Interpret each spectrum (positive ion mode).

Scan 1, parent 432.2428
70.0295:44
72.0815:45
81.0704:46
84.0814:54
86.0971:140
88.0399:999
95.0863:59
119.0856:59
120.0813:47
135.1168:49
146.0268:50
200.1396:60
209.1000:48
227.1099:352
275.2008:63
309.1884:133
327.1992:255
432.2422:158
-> By mass alone: 119.0856 C9H11+, 95.0863 C7H11+, 88.0399 C3H6NO2+, 86.0971 C5H12N+, 84.0814 C5H10N+. Retention time: 2.8 min.

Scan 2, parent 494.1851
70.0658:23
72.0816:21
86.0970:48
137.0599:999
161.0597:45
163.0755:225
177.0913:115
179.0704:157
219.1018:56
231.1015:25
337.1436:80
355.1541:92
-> Ranked ion formulas (unconfirmed): C24H32NO8S+ 0.62. Assuming C24H32NO8S+: assigned ions: 355.1541 C21H23O5+, 337.1436 C21H21O4+, 219.1018 C13H15O3+, 179.0704 C10H11O3+, 177.0913 C11H13O2+, 163.0755 C10H11O2+, 161.0597 C10H9O2+, 137.0599 C8H9O2+. Retention time: 2.8 min.

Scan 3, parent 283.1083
84.0814:363
86.0972:121
107.0496:436 [C7H7O+]
121.0650:113 [C8H9O+]
123.0444:671 [C7H7O2+]
133.0653:150 [C9H9O+]
149.0596:330 [C9H9O2+]
159.0805:194 [C11H11O+]
163.0754:134 [C10H11O2+]
175.0753:112 [C11H11O2+]
213.1034:159 [C13H13N2O+ loss of C3H2O2]
226.0742:306 [C13H10N2O2+•]
229.0987:176 [C13H13N2O2+ loss of C3H2O]
237.0655:114 [C14H9N2O2+ loss of C2H6O]
240.0893:134 [C14H12N2O2+•]
241.0974:999 [C14H13N2O2+ loss of C2H2O]
265.0618:487
283.1055:280 [C16H15N2O3+ (precursor)]
-> Tentative composition C16H15N2O3+. This spectrum alone may not be enough to confirm it. Retention time: 2.9 min.

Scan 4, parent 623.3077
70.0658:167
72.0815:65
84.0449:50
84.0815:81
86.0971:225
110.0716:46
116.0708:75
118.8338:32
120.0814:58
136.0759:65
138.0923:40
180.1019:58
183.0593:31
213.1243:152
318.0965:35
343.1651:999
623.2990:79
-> By mass alone: 136.0759 C8H10NO+, 120.0814 C8H10N+, 116.0708 C5H10NO2+, 86.0971 C5H12N+, 84.0815 C5H10N+, 84.0449 C4H6NO+, 72.0815 C4H10N+, 70.0658 C4H8N+. Retention time: 2.9 min.

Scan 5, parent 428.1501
86.0959:26
182.0602:28
247.0993:66
276.1015:29
304.0968:295 [C19H14NO3+]
410.1387:999 [C26H20NO4+ loss of H2O]
428.1495:801 [C26H22NO5+ (precursor)]
-> Tentative composition C26H22NO5+. Retention time: 3.0 min.

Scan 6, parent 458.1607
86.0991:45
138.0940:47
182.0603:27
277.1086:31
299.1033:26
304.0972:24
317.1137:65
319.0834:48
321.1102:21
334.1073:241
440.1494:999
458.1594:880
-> Ranked ion formulas (unconfirmed): C19H28N3O8S+ 0.09. Retention time: 3.0 min.

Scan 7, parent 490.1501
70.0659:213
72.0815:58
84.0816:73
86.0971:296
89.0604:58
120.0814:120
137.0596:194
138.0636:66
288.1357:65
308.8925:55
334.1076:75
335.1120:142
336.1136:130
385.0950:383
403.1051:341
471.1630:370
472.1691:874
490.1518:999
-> By mass alone: 120.0814 C8H10N+, 89.0604 C4H9O2+, 86.0971 C5H12N+, 84.0816 C5H10N+, 72.0815 C4H10N+, 70.0659 C4H8N+. Retention time: 3.0 min.

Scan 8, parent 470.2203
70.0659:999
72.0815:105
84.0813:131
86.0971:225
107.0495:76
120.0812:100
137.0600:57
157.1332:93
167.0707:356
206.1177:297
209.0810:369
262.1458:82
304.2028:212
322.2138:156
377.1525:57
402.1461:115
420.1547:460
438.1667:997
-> By mass alone: 120.0812 C8H10N+, 107.0495 C7H7O+, 86.0971 C5H12N+, 84.0813 C5H10N+, 72.0815 C4H10N+, 70.0659 C4H8N+. Retention time: 3.0 min.

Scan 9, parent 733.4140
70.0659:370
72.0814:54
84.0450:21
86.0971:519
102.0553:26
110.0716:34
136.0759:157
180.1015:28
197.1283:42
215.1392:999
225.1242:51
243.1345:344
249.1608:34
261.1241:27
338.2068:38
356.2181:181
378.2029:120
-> By mass alone: 136.0759 C8H10NO+, 86.0971 C5H12N+, 72.0814 C4H10N+, 70.0659 C4H8N+. Retention time: 3.0 min.

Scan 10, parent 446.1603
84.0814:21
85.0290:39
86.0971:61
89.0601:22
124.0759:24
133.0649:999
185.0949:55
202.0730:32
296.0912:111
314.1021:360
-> By mass alone: 86.0971 C5H12N+. Retention time: 3.0 min.

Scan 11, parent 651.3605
86.0971:572 [C5H12N+]
116.0710:423 [C5H10NO2+]
120.0812:251 [C8H10N+]
212.1281:394 [C11H18NO3+]
228.1016:205 [C14H14NO2+]
229.1545:290 [C11H21N2O3+]
233.1653:177 [C14H21N2O+]
261.1598:164 [C15H21N2O2+]
264.1228:735 [C14H18NO4+]
311.1755:969 [C19H23N2O2+]
339.1702:364 [C20H23N2O3+]
341.1863:999 [C20H25N2O3+]
359.1968:759 [C20H27N2O4+]
369.1815:457 [C21H25N2O4+]
377.2070:164 [C20H29N2O5+]
387.1914:362 [C21H27N2O5+]
452.2534:197 [C23H36N2O7+•]
482.2641:278 [C24H38N2O8+•]
-> Tentative composition C32H51N4O10+. Retention time: 3.1 min.

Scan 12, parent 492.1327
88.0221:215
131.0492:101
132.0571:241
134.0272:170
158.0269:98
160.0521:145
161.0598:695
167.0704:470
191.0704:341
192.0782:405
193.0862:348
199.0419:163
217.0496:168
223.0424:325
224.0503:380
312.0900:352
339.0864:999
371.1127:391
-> Ranked ion formulas (unconfirmed): C23H26NO9S+ 0.71. Assuming C23H26NO9S+: assigned ions: 371.1127 C20H19O7+, 339.0864 C19H15O6+, 312.0900 C14H18NO5S+, 223.0424 C11H11O3S+, 217.0496 C12H9O4+, 193.0862 C11H13O3+, 191.0704 C11H11O3+, 167.0704 C9H11O3+, 161.0598 C10H9O2+, 158.0269 C6H8NO2S+, 134.0272 C4H8NO2S+, 131.0492 C9H7O+, 88.0221 C3H6NS+. Retention time: 3.1 min.

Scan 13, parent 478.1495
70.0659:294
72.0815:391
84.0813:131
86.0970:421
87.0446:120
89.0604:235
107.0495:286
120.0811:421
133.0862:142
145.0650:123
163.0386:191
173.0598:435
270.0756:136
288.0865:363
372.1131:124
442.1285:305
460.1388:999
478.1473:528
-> Precursor loses H2O to 460.1388, 2 H2O to 442.1285. Ranked ion formulas (unconfirmed): C18H28N3O10S+ 0.67. If right, neutral C18H27N3O10S, [M+H]+. Assuming C18H28N3O10S+: assigned ions: 460.1388 C18H26N3O9S+, 442.1285 C18H24N3O8S+, 372.1131 C16H22NO7S+, 270.0756 C7H16N3O6S+, 173.0598 C11H9O2+, 163.0386 C9H7O3+, 145.0650 C10H9O+, 133.0862 C6H13O3+, 120.0811 C8H10N+, 107.0495 C7H7O+, 89.0604 C4H9O2+, 87.0446 C4H7O2+, 86.0970 C5H12N+, 84.0813 C5H10N+, 72.0815 C4H10N+, 70.0659 C4H8N+. Retention time: 3.1 min.

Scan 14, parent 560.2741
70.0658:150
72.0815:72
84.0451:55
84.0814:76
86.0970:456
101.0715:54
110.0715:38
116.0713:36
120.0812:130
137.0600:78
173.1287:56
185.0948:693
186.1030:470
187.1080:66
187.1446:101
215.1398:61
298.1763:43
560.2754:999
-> By mass alone: 173.1287 C8H17N2O2+, 120.0812 C8H10N+, 116.0713 C5H10NO2+, 110.0715 C5H8N3+, 101.0715 C4H9N2O+, 86.0970 C5H12N+, 84.0814 C5H10N+, 84.0451 C4H6NO+, 72.0815 C4H10N+, 70.0658 C4H8N+. Retention time: 3.1 min.

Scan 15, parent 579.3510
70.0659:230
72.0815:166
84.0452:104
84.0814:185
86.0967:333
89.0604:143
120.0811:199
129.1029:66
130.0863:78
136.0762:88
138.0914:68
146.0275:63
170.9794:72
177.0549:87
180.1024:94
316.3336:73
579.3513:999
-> By mass alone: 138.0914 C8H12NO+, 136.0762 C8H10NO+, 130.0863 C6H12NO2+, 129.1029 C6H13N2O+, 120.0811 C8H10N+, 89.0604 C4H9O2+, 86.0967 C5H12N+, 84.0814 C5H10N+, 84.0452 C4H6NO+, 72.0815 C4H10N+, 70.0659 C4H8N+. Retention time: 3.2 min.

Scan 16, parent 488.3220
60.0816:206 [C3H10N+]
70.0660:56 [C4H8N+]
79.0550:47 [C6H7+]
81.0706:51 [C6H9+]
85.0290:695 [C4H5O2+]
86.0970:122 [C5H12N+]
89.0603:113 [C4H9O2+]
93.0705:47 [C7H9+]
97.1018:48 [C7H13+]
121.1017:128 [C9H13+]
125.0968:65 [C8H13O+]
139.1121:107 [C9H15O+]
144.1026:61 [C7H14NO2+]
203.1276:79 [C10H19O4+]
273.1842:78
295.1536:47
470.1580:82
488.3221:999 [C25H46NO8+ (precursor)]
-> Tentative composition C25H46NO8+. Retention time: 3.2 min.

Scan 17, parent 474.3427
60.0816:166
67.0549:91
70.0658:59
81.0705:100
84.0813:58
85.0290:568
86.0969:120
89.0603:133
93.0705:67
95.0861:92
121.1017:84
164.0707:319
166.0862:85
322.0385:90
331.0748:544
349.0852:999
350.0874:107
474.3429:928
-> By mass alone: 121.1017 C9H13+, 95.0861 C7H11+, 93.0705 C7H9+, 89.0603 C4H9O2+, 86.0969 C5H12N+, 85.0290 C4H5O2+, 84.0813 C5H10N+, 81.0705 C6H9+, 70.0658 C4H8N+, 67.0549 C5H7+. Retention time: 3.2 min.

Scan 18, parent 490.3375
60.0816:167 [C3H10N+]
67.0549:40 [C5H7+]
70.0658:43 [C4H8N+]
81.0705:89 [C6H9+]
85.0290:496 [C4H5O2+]
86.0970:62 [C5H12N+]
95.0862:72 [C7H11+]
109.1016:53 [C8H13+]
121.1017:69 [C9H13+]
124.0761:36 [C7H10NO+]
133.1013:36 [C10H13+]
135.1168:46 [C10H15+]
137.0595:41 [C8H9O2+]
144.1024:50 [C7H14NO2+]
257.1912:33 [C18H25O+]
275.2007:96
293.2100:113
490.3381:999 [C25H48NO8+ (precursor)]
-> Tentatively the lipid CAR 18:1;O4 (C25H47NO8, [M+H]+). Retention time: 3.3 min.

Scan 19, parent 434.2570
67.0549:130 [C5H7+]
81.0706:250 [C6H9+]
93.0705:140 [C7H9+]
95.0861:119 [C7H11+]
99.0808:152 [C6H11O+]
109.1016:131 [C8H13+]
133.1014:101 [C10H13+]
135.1170:118 [C10H15+]
140.1437:123 [C9H18N+]
151.1120:127 [C10H15O+]
161.1326:105 [C12H17+]
204.1057:203 [C9H18NO2S+]
244.1366:454 [C12H22NO2S+]
277.2165:319 [C18H29O2+]
295.2263:323 [C18H31O3+]
398.2371:223 [C21H36NO4S+ loss of 2 H2O]
416.2469:999 [C21H38NO5S+ loss of H2O]
434.2548:150 [C21H40NO6S+ (precursor)]
-> C21H40NO6S+; most likely C21H39NO6S as [M+H]+. No structure assigned. Retention time: 3.3 min.

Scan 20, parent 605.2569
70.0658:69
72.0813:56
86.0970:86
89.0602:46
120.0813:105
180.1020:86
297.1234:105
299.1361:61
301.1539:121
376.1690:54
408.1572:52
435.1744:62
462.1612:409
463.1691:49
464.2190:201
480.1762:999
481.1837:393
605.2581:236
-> By mass alone: 120.0813 C8H10N+, 86.0970 C5H12N+, 72.0813 C4H10N+, 70.0658 C4H8N+. Retention time: 3.3 min.

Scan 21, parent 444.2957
60.0816:157 [C3H10N+]
67.0550:51 [C5H7+]
81.0704:107 [C6H9+]
85.0290:851 [C4H5O2+]
95.0860:150 [C7H11+]
109.1014:69 [C8H13+]
119.0860:40 [C9H11+]
121.1013:84 [C9H13+]
124.0759:35 [C7H10NO+]
133.0648:201 [C9H9O+]
135.1170:51 [C10H15+]
144.1018:66 [C7H14NO2+]
201.1639:169 [C15H21+]
219.1742:60 [C15H23O+]
294.0751:54
312.0867:68
321.2059:249
444.2956:999 [C23H42NO7+ (precursor)]
-> Tentatively the lipid CAR 16:2;O3 (C23H41NO7, [M+H]+). Retention time: 3.4 min.

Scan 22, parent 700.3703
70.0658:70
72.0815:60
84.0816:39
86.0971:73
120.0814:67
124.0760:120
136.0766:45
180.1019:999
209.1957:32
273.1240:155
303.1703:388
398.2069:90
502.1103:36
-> By mass alone: 124.0760 C7H10NO+, 120.0814 C8H10N+, 86.0971 C5H12N+, 72.0815 C4H10N+, 70.0658 C4H8N+. Retention time: 3.5 min.

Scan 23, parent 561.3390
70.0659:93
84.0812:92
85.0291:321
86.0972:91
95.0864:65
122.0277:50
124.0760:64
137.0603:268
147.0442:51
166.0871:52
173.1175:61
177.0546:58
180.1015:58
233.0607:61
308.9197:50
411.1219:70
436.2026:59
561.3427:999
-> By mass alone: 173.1175 C9H17O3+, 166.0871 C9H12NO2+, 137.0603 C8H9O2+, 124.0760 C7H10NO+, 95.0864 C7H11+, 86.0972 C5H12N+, 85.0291 C4H5O2+, 84.0812 C5H10N+, 70.0659 C4H8N+. Ranked ion formulas (unconfirmed): C27H49N2O10+ 0.10. Retention time: 3.5 min.

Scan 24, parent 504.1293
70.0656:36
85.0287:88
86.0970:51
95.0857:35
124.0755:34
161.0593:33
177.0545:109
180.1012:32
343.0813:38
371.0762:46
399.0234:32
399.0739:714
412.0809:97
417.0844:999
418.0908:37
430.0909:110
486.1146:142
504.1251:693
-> By mass alone: 86.0970 C5H12N+, 85.0287 C4H5O2+. Retention time: 3.5 min.

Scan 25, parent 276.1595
69.0705:15 [C5H9+]
72.9613:11
84.0811:18 [C5H10N+]
86.0970:200 [C5H12N+]
105.0704:8
112.0762:74 [C6H10NO+]
122.0604:11 [C7H8NO+]
123.0443:236 [C7H7O2+]
128.1072:19 [C7H14NO+]
138.0915:65 [C8H12NO+]
140.1073:11 [C8H14NO+]
149.0599:31 [C9H9O2+]
153.1147:16
154.1228:55 [C9H16NO+]
191.0713:15 [C11H11O3+ loss of C5H11N]
230.1003:37
258.0956:260
276.1594:999 [C16H22NO3+ (precursor)]
-> C16H22NO3+; most likely C16H21NO3 as [M+H]+. No structure assigned. Retention time: 3.5 min.
Candidates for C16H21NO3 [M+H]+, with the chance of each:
  O=C(C=CCCc1ccc(O)c(O)c1)N1CCCCC1 (in silico): 15%
  something else: 85%

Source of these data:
Organism: Homo sapiens
Acquired on: Q Exactive
Method: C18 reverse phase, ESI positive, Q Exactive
Time: visit T2
Material: feces
Clinical group: rheumatoid arthritis
Extract: methanol-water (1:1)
Treatment: anti-inflammatory diet
Study: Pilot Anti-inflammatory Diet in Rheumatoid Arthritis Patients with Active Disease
